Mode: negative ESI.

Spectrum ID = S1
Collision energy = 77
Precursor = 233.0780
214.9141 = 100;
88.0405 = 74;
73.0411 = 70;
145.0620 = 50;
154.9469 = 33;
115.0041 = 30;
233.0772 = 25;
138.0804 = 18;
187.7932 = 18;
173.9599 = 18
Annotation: The ion is C8H13N2O6-. Class: Carboxylic acids and derivatives. (p = 1.00). RT = 12.4 min.
Annotated peaks: 73.0411 C2H5N2O-; 88.0405 C3H6NO2-; 115.0041 C4H3O4-; 138.0804 C7H10N2O-•; 145.0620 C5H9N2O3- (C3H4O3 lost); 233.0772 precursor

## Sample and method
Acquired on: Thermo Orbitrap Exploris 240
Run type: pooled QC
Run details: material: Bacterial cells
Data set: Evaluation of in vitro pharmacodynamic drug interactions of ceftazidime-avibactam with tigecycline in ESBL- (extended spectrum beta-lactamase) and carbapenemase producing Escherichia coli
